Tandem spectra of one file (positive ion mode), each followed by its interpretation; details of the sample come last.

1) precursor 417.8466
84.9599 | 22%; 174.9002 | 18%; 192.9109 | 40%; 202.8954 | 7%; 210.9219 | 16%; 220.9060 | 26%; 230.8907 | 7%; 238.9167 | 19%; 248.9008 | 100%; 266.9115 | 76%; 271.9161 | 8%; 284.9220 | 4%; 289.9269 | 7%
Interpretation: Reads as inorganic or metal-containing ion. Confidence 0.80. Elutes at 469 s.

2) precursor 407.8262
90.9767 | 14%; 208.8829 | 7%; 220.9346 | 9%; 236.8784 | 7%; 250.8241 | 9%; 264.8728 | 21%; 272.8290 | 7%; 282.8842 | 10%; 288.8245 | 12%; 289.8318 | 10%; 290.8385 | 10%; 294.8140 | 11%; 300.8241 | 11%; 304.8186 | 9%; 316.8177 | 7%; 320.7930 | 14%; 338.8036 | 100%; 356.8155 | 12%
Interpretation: Reads as inorganic or metal-containing ion. Confidence 0.80. Elutes at 470 s.

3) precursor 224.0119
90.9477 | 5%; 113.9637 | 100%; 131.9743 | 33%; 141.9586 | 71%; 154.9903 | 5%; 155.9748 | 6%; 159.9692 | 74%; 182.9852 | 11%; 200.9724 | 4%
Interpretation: Reads as inorganic or metal-containing ion. Confidence 0.80. Elutes at 470 s.

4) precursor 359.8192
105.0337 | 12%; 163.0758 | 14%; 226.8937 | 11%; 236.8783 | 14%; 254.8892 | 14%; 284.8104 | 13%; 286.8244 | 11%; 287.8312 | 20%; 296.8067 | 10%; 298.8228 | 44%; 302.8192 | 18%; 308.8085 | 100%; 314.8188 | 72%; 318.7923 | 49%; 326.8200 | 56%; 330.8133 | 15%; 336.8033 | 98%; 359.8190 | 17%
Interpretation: Reads as inorganic or metal-containing ion. Confidence 0.80. Elutes at 470 s.

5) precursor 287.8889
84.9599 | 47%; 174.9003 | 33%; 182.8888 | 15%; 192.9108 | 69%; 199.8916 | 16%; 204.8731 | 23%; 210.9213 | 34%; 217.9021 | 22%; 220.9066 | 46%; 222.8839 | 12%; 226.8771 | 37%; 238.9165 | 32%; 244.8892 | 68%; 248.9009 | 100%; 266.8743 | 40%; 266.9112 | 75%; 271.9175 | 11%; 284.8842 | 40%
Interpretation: Reads as inorganic or metal-containing ion. Confidence 0.80. Elutes at 470 s.

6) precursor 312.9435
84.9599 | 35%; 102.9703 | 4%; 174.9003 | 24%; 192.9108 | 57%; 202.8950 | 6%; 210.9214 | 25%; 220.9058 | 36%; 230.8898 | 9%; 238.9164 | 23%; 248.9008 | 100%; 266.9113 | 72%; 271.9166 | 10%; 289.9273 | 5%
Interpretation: Reads as inorganic or metal-containing ion. Confidence 0.80. Elutes at 470 s.

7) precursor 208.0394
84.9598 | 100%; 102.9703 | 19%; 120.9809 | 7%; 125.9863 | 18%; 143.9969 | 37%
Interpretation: Probably not a sample metabolite as such: calcium adduct ion, CaC7H10N3O2+. Confidence 0.80. Elutes at 471 s.

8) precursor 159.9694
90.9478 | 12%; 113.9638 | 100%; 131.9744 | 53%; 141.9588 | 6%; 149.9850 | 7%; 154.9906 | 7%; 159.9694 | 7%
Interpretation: Reads as inorganic or metal-containing ion. Confidence 0.80. Elutes at 471 s.

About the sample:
Organism: Bacillus subtilis
Mass spectrometer: Q Exactive
Title: Bacillus-Fungus interaction IV
Repository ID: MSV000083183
